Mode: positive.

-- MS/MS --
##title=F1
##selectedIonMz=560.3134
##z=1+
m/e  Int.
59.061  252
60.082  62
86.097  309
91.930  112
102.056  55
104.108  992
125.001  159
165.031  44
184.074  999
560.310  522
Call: Fragments with one fitting formula: 104.108 C5H14NO+, 102.056 C4H8NO2+, 86.097 C5H12N+, 60.082 C3H10N+, 59.061 C2H7N2+. Eluted at 165 s.

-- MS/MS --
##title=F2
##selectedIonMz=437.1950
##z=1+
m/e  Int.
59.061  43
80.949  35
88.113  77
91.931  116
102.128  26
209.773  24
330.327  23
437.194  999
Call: Fragments with one fitting formula: 102.128 C6H16N+, 88.113 C5H14N+, 59.061 C2H7N2+. Eluted at 165 s.

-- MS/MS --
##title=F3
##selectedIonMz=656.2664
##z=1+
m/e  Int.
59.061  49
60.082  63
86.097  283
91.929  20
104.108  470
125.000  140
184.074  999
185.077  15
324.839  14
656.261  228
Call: Fragments with one fitting formula: 104.108 C5H14NO+, 86.097 C5H12N+, 60.082 C3H10N+. Eluted at 166 s.

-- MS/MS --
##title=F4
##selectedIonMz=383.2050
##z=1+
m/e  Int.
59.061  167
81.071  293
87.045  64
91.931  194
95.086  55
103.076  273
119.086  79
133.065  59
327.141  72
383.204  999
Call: Best ion formula, uncertain: C18H32NaO7+. This spectrum alone may not be enough to confirm it. (p = 0.62). Eluted at 166 s.
Structure candidates for C18H32O7 [M+Na]+, most likely first: Tributyl citrate, CCCCOC(=O)CC(O)(CC(=O)OCCCC)C(=O)OCCCC: 0.43 | none of these: 0.57
Fragment ions: 81.071 C6H9+ | 87.045 C4H7O2+ | 95.086 C7H11+ | 103.076 C5H11O2+ | 119.086 C9H11+ | 133.065 C9H9O+ | 327.141 C14H24NaO7+ loss of C4H8 | 383.204 precursor

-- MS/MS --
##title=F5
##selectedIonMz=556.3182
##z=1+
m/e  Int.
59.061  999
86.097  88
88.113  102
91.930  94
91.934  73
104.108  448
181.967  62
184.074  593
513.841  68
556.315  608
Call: Fragments with one fitting formula: 104.108 C5H14NO+, 88.113 C5H14N+, 86.097 C5H12N+, 59.061 C2H7N2+. Eluted at 167 s.

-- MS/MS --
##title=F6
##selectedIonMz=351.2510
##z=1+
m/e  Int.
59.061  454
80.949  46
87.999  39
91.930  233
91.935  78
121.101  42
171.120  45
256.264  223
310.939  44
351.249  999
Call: Best ion formula, uncertain: C19H36NaO4+. Another ion of the same compound would help confirm this. Eluted at 169 s.

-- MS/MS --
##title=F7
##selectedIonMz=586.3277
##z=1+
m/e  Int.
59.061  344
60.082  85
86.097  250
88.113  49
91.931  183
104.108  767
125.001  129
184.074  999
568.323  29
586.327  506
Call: Fragments with one fitting formula: 104.108 C5H14NO+, 86.097 C5H12N+, 60.082 C3H10N+, 59.061 C2H7N2+. Eluted at 172 s.

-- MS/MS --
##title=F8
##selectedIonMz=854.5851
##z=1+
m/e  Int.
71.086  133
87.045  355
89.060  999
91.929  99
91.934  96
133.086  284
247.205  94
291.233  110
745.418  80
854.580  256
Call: Tentatively CCCCCCCCCc1ccc(OCCOCCOCCOCCOCCOCCOCCOCCOCCOCCOCCOCCOCCOCCO)cc1 (C43H80O15, [M+NH4]+). Likely class: Phenol ethers. (p = 0.55). Eluted at 172 s.
Structure candidates for C43H80O15 [M+NH4]+, most likely first: CCCCCCCCCc1ccc(OCCOCCOCCOCCOCCOCCOCCOCCOCCOCCOCCOCCOCCOCCO)cc1: 0.55 | CCC(C)CCC(CC)c1ccc(OCCOCCOCCOCCOCCOCCOCCOCCOCCOCCOCCOCCOCCOCCO)cc1: 0.03 | CCCCCCC(C)(C)c1ccc(OCCOCCOCCOCCOCCOCCOCCOCCOCCOCCOCCOCCOCCOCCO)cc1: 0.03 | none of these: 0.39
Fragment ions: 71.086 C5H11+ | 87.045 C4H7O2+ | 89.060 C4H9O2+ | 133.086 C6H13O3+ | 247.205 C17H27O+ | 291.233 C19H31O2+ | 854.580 precursor

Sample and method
Source: Homo sapiens
MS platform: Q-Exactive
Study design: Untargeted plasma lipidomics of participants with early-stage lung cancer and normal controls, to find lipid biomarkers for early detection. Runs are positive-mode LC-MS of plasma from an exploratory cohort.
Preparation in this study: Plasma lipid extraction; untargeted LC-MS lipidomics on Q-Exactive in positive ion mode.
Material: plasma
Method: positive mode LC-MS, Q-Exactive
Clinical group: early-stage lung cancer
Study: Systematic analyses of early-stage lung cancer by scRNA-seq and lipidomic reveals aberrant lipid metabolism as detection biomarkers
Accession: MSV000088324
